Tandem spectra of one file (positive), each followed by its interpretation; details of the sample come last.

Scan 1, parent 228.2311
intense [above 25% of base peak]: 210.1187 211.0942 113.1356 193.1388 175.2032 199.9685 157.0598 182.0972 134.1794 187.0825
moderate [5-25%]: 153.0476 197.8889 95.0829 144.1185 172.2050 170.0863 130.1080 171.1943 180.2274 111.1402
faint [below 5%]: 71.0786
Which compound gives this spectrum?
Neutral losses: CH4S to 180.2274. Small ions: 172.2050 C11H26N+. Observed at 1198 s.

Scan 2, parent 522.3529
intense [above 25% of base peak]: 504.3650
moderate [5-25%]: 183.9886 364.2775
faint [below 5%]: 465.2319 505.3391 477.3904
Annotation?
Composition C26H53NO7P+; not identified further. This scan alone may not settle the call. Some main peaks are unassigned, so the spectrum may be mixed. Observed at 1200 s.

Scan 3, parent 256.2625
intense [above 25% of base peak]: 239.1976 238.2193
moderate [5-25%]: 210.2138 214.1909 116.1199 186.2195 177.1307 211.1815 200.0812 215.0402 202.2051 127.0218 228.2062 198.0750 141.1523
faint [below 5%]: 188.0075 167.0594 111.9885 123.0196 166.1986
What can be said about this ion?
Tentative composition C16H34NO+. Observed at 1202 s.

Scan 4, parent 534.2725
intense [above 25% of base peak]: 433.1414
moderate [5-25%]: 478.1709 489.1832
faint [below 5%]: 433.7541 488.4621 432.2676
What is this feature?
Tentative composition C34H36N3O3+. This scan alone may not settle the call. Observed at 1205 s.

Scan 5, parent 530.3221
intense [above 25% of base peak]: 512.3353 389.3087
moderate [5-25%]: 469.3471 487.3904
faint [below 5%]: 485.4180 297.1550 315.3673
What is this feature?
Tentative composition C27H49NO7P+. Some main peaks are unassigned, so the spectrum may be mixed. Observed at 1206 s.

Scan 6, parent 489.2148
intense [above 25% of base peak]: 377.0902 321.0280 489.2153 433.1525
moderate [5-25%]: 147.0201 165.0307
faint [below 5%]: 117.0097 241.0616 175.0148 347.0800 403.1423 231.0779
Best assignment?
Neutral losses: C4H8 to 433.1525. Candidate ion formulas, none certain: C23H39O7P2+ 0.35. Observed at 1208 s.

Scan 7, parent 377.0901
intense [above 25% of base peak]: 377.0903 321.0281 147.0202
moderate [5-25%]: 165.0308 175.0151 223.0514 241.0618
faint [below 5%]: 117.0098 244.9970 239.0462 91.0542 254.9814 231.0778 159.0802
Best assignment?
Reads as metal adduct ion. Observed at 1210 s.

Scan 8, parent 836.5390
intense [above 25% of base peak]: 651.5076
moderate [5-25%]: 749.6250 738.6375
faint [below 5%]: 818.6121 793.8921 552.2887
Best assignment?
Composition C46H79NO10P+; not identified further. This scan alone may not settle the call. Observed at 1218 s.
Peak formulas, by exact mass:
- 651.5076 C39H72O5P+

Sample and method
Organism or sample type: Mus musculus
Instrument: LTQ Orbitrap Velos
Sample: method: LC-MS/MS lipidomics, positive mode, C18 150 mm; time: 4 days; treatment: wild-type West Nile virus; extract: MPLEx chloroform/methanol, lipid phase; material: brain cortex; strain: C57BL/6J
Study: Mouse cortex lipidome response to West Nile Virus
